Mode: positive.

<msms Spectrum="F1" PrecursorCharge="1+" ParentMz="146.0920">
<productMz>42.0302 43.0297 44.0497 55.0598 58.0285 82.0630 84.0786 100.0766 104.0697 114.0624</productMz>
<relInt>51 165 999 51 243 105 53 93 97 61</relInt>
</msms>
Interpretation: Small ions: 104.0697 C4H10NO2+, 100.0766 C5H10NO+, 58.0285 C2H4NO+, 44.0497 C2H6N+. Ranked ion formulas (unconfirmed): C5H12N3O2+, score 0.20. Retention 0.6 min.

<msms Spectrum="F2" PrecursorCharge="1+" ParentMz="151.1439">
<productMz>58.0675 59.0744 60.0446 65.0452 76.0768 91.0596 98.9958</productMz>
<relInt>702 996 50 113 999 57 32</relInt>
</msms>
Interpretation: Ion formula probably C6H19N2O2+. The call may need more than this one scan. Retention 0.7 min.

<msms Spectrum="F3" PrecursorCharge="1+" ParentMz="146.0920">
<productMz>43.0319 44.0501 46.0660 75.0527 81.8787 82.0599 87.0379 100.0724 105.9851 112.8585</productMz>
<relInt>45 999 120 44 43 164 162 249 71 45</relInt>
<assignment>"" "C2H6N+" "C2H8N+" "" "" "" "" "" "" ""</assignment>
</msms>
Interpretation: Ion formula probably C5H12N3O2+. Retention 0.7 min.

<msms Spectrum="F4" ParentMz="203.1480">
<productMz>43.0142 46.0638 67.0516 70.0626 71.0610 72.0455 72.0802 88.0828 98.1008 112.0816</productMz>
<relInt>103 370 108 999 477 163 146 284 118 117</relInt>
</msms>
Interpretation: Ion formula probably C8H19N4O2+. The call may need more than this one scan. Much of the strong signal is not assigned to this ion. Retention 0.8 min.

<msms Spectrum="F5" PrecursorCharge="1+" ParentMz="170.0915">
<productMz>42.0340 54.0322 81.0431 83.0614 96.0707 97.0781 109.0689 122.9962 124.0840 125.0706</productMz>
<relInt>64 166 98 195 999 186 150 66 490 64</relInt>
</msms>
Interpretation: Small ions: 83.0614 C4H7N2+, 42.0340 C2H4N+. Retention 0.9 min.

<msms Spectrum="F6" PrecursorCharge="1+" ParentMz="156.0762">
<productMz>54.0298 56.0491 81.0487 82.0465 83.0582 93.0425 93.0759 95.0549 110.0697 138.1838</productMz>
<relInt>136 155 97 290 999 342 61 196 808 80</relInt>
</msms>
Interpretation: Ion formula C6H10N3O2+; adduct and structure open. A better scan would help confirm this. Much of the strong signal is not assigned to this ion. Retention 0.9 min.

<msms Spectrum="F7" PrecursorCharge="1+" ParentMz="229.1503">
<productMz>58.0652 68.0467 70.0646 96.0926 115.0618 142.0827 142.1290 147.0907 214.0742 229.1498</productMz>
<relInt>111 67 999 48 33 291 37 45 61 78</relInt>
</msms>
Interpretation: No confident match or formula. Retention 0.9 min.

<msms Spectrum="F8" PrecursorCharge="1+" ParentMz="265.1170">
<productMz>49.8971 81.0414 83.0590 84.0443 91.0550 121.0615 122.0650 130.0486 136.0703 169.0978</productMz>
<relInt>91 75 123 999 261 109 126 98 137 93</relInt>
<assignment>"" "" "C4H7N2+" "C4H6NO+" "C7H7+" "C3H9N2O3+" "" "C5H8NO3+" "" "C8H13N2O2+"</assignment>
</msms>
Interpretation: [M+H]+ of C13H16N2O4; a weak lead is Phenylacetylglutamine, NC(=O)CCC(NC(=O)Cc1ccccc1)C(=O)O or something close to it. Retention 1.0 min.
Ranked candidates for C13H16N2O4 [M+H]+: Phenylacetylglutamine, NC(=O)CCC(NC(=O)Cc1ccccc1)C(=O)O (0.39); none of these (0.61)

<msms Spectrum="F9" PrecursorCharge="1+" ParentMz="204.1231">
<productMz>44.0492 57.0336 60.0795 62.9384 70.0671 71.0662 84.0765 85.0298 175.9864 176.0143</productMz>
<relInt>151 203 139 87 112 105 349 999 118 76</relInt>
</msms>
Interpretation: Ion formula C9H18NO4+; adduct and structure open. Retention 1.0 min.

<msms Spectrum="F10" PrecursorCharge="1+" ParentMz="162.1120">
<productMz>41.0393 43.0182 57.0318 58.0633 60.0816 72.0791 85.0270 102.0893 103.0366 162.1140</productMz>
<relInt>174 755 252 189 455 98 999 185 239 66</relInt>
<assignment>"C3H5+" "C2H3O+" "" "" "C3H10N+" "" "C4H5O2+" "" "" ""</assignment>
</msms>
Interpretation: Ion formula C7H16NO3+; adduct and structure open. A better scan would help confirm this. Retention 1.1 min.

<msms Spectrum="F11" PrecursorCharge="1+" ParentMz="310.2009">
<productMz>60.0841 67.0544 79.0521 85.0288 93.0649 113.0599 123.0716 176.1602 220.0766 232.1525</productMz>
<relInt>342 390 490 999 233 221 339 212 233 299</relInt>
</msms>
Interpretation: Ion C17H28NO4+, likely [M+H]+ of C17H27NO4; structure open. Much of the strong signal is not assigned to this ion. Retention 1.1 min.

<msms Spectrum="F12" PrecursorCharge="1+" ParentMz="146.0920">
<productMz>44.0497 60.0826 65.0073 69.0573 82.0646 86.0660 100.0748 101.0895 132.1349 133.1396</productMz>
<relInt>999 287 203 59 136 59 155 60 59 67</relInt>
<assignment>"C2H6N+" "" "" "" "" "" "" "" "" ""</assignment>
</msms>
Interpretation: Ion formula probably C5H12N3O2+. Retention 1.1 min.
Ranked candidates for C5H11N3O2 [M+H]+: 5-azidopentane-1,2-diol, [N-]=[N+]=NCCCC(O)CO (0.10); none of these (0.90)

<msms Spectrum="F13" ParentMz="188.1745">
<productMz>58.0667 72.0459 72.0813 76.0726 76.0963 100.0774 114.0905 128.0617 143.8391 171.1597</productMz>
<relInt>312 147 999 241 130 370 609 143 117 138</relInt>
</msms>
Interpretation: Ion C9H22N3O+, likely [M+H]+ of C9H21N3O; structure open. Retention 1.1 min.

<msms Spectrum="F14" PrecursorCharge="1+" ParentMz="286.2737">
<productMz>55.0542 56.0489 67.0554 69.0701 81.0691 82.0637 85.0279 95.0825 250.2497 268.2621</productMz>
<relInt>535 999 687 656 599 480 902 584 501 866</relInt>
<assignment>"C4H7+" "C3H6N+" "" "C5H9+" "C6H9+" "C5H8N+" "C4H5O2+" "" "" "C17H34NO+"</assignment>
</msms>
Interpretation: Ion C17H36NO2+, likely [M+H]+ of C17H35NO2; structure open. Retention 1.1 min.

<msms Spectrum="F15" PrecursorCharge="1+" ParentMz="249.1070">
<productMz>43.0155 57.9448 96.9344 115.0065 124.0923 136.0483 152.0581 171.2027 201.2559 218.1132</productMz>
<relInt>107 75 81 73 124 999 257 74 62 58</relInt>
<assignment>"" "" "" "" "" "C4H7N3NaO+" "" "" "" ""</assignment>
</msms>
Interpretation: Tentatively Creatinine, CN1CC(=O)NC1=N (C4H7N3O, [2M+Na]+). Another ion of the same compound would help confirm this. Retention 1.2 min.

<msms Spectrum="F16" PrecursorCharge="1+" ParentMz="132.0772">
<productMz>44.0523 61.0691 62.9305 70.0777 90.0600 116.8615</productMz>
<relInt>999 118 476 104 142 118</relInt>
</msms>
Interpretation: Ion formula probably C4H10N3O2+. Another ion of the same compound would help confirm this. Much of the strong signal is not assigned to this ion. Retention 1.3 min.

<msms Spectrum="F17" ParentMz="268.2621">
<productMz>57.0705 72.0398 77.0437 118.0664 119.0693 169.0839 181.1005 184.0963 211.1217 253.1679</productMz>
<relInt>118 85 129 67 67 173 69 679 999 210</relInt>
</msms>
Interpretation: Ion formula probably C17H34NO+. Another ion of the same compound would help confirm this. Much of the strong signal is not assigned to this ion. Retention 1.3 min.

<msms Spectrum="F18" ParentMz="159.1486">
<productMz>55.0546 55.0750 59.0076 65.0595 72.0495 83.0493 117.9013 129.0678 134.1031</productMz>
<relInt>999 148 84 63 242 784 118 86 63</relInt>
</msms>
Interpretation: Small ions: 55.0546 C4H7+. Ranked ion formulas (unconfirmed): C8H19N2O+, score 0.21. Retention 1.3 min.

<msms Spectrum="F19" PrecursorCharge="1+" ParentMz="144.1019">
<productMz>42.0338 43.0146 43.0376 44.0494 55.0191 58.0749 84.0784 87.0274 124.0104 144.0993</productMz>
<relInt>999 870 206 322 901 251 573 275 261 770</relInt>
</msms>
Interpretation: Small ions: 44.0494 C2H6N+, 42.0338 C2H4N+. Retention 1.4 min.

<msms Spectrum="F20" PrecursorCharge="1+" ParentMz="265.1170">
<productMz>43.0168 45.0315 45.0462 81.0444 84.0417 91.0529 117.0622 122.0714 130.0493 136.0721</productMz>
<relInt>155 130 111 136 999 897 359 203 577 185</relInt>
<assignment>"C2H3O+" "" "" "C4H5N2+" "" "C7H7+" "" "" "C5H8NO3+" ""</assignment>
</msms>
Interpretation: Ion formula C13H17N2O4+; adduct and structure open. Retention 1.4 min.

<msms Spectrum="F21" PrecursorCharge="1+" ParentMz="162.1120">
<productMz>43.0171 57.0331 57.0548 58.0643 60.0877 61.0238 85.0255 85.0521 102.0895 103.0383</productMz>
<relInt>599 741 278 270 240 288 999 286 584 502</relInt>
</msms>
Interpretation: Ion formula C7H16NO3+; adduct and structure open. Retention 1.4 min.

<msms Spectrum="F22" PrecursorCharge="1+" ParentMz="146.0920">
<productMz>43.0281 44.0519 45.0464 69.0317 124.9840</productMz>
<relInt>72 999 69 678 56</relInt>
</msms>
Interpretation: Ion formula probably C5H12N3O2+. Much of the strong signal is not assigned to this ion. Retention 1.5 min.

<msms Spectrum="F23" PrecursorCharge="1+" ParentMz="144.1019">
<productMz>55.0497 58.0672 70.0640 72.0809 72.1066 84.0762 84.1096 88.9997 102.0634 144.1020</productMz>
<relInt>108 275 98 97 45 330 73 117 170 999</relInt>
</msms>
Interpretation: Ion formula C7H14NO2+; adduct and structure open. Retention 1.5 min.

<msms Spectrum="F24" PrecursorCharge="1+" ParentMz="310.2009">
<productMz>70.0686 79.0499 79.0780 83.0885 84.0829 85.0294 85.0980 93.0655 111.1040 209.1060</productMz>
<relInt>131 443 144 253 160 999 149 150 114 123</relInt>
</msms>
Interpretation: Ion C17H28NO4+, likely [M+H]+ of C17H27NO4; structure open. Much of the strong signal is not assigned to this ion. Retention 1.6 min.

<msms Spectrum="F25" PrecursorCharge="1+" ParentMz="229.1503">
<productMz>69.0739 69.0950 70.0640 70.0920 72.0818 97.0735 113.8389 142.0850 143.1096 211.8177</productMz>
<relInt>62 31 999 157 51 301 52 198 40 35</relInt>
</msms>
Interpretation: Small ions: 72.0818 C4H10N+. Retention 1.6 min.

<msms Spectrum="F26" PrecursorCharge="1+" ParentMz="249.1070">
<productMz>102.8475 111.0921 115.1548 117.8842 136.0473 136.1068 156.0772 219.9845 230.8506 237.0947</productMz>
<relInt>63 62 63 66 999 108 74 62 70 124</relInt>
<assignment>"" "C6H11N2+" "" "" "C4H7N3NaO+" "" "C6H10N3O2+" "" "" ""</assignment>
</msms>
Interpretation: Tentatively Creatinine, CN1CC(=O)NC1=N (C4H7N3O, [2M+Na]+). Another ion of the same compound would help confirm this. Retention 1.6 min.

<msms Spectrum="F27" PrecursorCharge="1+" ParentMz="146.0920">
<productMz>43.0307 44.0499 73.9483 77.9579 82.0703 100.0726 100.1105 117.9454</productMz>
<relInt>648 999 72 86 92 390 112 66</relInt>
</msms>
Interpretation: Ion formula probably C5H12N3O2+. A better scan would help confirm this. Much of the strong signal is not assigned to this ion. Retention 1.6 min.

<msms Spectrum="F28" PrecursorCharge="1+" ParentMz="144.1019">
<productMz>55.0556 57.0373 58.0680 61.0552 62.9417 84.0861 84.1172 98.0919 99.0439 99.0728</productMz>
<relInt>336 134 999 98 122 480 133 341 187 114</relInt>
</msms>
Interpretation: Ion formula C7H14NO2+; adduct and structure open. Much of the strong signal is not assigned to this ion. Retention 1.6 min.

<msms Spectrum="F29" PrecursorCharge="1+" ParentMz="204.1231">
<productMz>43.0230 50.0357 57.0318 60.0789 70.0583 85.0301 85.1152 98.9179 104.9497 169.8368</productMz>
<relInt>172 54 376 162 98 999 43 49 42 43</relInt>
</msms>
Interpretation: Ion formula C9H18NO4+; adduct and structure open. A better scan would help confirm this. Much of the strong signal is not assigned to this ion. Retention 1.7 min.

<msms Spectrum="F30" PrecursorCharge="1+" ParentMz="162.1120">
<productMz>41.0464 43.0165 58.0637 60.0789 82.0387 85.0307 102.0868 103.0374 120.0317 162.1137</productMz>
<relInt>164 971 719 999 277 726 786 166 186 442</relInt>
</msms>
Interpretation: Ion formula C7H16NO3+; adduct and structure open. A better scan would help confirm this. Much of the strong signal is not assigned to this ion. Retention 1.7 min.

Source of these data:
Preparation in this study: Urine frozen at -80 C; analysed by Q-TOF LC-MS/MS in positive mode; pooled group samples injected at two volumes.
Run type: pooled QC
Method: Q-TOF LC-MS/MS positive mode
Data set: Metabolomics Workbench ST000329 - GNPS - Minimal change disease and focal segmental sclerosis in urine
Keywords: Metabolomics Workbench, ST000329, Metabolomics
